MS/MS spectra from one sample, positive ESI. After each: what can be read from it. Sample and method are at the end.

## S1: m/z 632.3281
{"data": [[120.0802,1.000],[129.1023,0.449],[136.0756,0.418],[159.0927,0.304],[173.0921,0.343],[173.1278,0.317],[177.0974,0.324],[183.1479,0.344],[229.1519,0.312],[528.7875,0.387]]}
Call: By mass alone: 173.1278 C8H17N2O2+, 136.0756 C8H10NO+. Possible markers: 136.0756 (tyrosine immonium). Observed at 4.5 min.

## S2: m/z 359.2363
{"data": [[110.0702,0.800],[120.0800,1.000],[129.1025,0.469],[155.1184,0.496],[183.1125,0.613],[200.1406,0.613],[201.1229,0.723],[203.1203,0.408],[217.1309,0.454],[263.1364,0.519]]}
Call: By mass alone: 110.0702 C5H8N3+. Possible markers: 110.0702 (histidine immonium). Observed at 3.5 min.

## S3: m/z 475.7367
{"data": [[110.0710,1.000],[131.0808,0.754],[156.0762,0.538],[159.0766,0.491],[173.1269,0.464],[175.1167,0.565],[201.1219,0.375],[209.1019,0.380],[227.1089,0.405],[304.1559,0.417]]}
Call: By mass alone: 156.0762 C6H10N3O2+, 131.0808 C5H11N2O2+, 110.0710 C5H8N3+. Possible markers: 110.0710 (histidine immonium). Observed at 2.8 min.

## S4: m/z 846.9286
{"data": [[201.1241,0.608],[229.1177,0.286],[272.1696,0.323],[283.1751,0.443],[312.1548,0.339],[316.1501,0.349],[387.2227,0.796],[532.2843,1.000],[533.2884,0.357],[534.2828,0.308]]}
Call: Unknown. Observed at 4.9 min.

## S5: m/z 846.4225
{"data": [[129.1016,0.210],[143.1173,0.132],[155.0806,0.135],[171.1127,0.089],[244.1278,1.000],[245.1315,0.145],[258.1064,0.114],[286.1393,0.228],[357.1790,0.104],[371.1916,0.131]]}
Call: By mass alone: 155.0806 C7H11N2O2+, 143.1173 C7H15N2O+. Observed at 4.7 min.

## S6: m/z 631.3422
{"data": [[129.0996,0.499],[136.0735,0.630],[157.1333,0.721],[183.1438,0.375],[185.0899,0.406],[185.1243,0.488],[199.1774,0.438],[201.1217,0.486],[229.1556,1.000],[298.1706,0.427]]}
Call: By mass alone: 157.1333 C8H17N2O+. Observed at 4.7 min.

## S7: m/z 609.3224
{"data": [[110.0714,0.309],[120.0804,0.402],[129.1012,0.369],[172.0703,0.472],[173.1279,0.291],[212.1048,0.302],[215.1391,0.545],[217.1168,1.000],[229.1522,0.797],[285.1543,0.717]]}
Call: By mass alone: 173.1279 C8H17N2O2+, 172.0703 C6H10N3O3+. Observed at 4.4 min.

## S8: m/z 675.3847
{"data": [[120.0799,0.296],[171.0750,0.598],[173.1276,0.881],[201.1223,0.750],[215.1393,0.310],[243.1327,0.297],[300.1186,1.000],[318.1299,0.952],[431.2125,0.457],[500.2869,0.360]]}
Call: By mass alone: 173.1276 C8H17N2O2+, 171.0750 C7H11N2O3+. Observed at 4.6 min.

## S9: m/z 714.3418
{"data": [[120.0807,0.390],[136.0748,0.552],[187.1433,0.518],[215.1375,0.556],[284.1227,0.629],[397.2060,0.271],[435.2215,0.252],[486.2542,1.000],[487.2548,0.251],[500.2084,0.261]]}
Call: By mass alone: 136.0748 C8H10NO+. Possible markers: 136.0748 (tyrosine immonium). Observed at 4.1 min.

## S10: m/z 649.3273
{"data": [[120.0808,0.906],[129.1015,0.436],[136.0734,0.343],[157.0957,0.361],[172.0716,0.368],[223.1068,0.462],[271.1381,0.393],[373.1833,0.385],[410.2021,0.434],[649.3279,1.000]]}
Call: Unknown. Observed at 3.6 min.

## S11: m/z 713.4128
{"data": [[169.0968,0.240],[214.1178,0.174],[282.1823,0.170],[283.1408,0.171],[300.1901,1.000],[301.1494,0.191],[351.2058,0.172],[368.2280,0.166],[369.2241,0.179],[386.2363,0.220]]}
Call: By mass alone: 169.0968 C8H13N2O2+. Observed at 4.8 min.

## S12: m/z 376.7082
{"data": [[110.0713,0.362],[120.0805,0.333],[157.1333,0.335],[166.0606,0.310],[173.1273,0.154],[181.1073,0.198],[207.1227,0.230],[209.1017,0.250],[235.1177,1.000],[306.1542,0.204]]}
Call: By mass alone: 157.1333 C8H17N2O+. Observed at 3.7 min.

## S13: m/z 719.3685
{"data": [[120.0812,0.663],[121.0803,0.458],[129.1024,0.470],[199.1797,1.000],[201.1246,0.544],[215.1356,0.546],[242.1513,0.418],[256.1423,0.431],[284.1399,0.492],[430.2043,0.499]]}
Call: No confident match or formula. Observed at 4.9 min.

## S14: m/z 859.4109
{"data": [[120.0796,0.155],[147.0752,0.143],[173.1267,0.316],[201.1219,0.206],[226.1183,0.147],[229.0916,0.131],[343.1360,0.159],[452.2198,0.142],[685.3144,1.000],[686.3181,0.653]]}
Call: By mass alone: 147.0752 C5H11N2O3+. Observed at 5.5 min.

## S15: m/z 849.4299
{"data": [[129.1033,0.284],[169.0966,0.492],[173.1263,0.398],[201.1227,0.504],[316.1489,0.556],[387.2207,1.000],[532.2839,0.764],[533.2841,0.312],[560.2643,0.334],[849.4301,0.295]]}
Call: By mass alone: 169.0966 C8H13N2O2+. Observed at 4.9 min.

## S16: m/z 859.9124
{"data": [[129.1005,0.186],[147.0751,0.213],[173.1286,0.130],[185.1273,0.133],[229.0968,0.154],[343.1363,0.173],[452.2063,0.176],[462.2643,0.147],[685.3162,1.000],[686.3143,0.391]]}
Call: By mass alone: 147.0751 C5H11N2O3+. Observed at 5.5 min.

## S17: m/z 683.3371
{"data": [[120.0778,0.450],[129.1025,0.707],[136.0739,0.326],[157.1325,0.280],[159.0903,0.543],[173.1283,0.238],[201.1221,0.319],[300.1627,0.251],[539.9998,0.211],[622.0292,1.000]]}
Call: By mass alone: 157.1325 C8H17N2O+. Observed at 5.5 min.

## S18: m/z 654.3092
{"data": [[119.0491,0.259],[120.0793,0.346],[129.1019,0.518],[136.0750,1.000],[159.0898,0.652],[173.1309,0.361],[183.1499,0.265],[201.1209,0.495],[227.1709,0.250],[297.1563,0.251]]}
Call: By mass alone: 136.0750 C8H10NO+. Possible markers: 136.0750 (tyrosine immonium). Observed at 4.5 min.

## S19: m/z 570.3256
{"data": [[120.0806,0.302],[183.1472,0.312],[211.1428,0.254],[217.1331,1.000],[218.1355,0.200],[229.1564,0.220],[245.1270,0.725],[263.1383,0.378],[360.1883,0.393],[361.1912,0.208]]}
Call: Not annotated. Observed at 4.6 min.

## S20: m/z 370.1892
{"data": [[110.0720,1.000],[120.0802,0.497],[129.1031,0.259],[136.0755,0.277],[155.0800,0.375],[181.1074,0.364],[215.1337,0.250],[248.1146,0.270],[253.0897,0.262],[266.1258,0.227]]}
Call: By mass alone: 136.0755 C8H10NO+. Possible markers: 136.0755 (tyrosine immonium). Observed at 2.5 min.

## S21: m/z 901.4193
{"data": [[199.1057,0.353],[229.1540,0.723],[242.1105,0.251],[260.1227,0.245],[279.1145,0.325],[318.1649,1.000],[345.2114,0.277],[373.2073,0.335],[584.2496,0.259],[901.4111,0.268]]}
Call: Not annotated. Observed at 4.4 min.

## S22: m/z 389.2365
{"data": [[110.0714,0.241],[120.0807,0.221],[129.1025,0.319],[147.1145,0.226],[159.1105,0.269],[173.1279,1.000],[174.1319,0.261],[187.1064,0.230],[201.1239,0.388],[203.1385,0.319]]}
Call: By mass alone: 173.1279 C8H17N2O2+. Observed at 2.5 min.

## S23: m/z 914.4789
{"data": [[217.1172,0.222,"C9H17N2O4+"],[302.0982,0.203,"C12H12N7O3+"],[415.1816,0.207],[528.2643,0.195],[585.2880,0.327],[599.3034,0.624],[670.3731,0.227],[698.3668,1.000],[699.3736,0.390,"C28H55N6O14+"],[914.4758,0.242,"C40H68N9O15+ precursor"]]}
Call: Ion formula probably C40H68N9O15+. Observed at 4.3 min.

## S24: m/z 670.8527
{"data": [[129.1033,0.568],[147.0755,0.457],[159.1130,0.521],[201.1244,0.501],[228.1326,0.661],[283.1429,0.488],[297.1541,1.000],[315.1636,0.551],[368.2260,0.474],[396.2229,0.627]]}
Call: By mass alone: 147.0755 C5H11N2O3+. Observed at 3.8 min.

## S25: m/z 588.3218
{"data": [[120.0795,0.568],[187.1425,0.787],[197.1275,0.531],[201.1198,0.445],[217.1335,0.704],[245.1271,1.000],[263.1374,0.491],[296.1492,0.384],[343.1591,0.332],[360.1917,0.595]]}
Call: No annotation. Observed at 4.5 min.

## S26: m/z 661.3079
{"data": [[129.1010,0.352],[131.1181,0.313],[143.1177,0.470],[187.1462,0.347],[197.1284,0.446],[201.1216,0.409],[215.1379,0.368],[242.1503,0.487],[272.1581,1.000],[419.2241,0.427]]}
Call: By mass alone: 143.1177 C7H15N2O+. Observed at 4.5 min.

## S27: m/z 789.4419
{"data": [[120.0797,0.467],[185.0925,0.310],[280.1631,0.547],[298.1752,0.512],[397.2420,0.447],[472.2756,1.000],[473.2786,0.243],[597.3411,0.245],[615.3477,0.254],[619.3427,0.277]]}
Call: No confident match or formula. Observed at 4.8 min.

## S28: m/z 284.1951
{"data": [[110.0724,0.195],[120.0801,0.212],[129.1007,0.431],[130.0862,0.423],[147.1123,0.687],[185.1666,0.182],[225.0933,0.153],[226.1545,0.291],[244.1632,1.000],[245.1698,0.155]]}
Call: By mass alone: 147.1123 C6H15N2O2+, 130.0862 C6H12NO2+. Observed at 3.1 min.

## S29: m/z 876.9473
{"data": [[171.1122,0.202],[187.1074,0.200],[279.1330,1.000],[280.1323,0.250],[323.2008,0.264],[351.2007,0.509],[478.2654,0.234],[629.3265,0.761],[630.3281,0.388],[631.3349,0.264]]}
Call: By mass alone: 171.1122 C8H15N2O2+. Observed at 5.2 min.

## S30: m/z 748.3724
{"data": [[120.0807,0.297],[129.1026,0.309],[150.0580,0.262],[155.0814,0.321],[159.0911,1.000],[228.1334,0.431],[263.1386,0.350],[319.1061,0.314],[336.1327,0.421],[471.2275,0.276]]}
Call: By mass alone: 159.0911 C10H11N2+, 155.0814 C7H11N2O2+. Possible markers: 159.0911 (tryptophan immonium). Observed at 5.4 min.

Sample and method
Sample origin: Mus musculus
MS platform: maXis
Preparation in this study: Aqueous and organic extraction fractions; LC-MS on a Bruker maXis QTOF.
Extract: aqueous
Dataset: Mouse dataset
Tags: Mouse
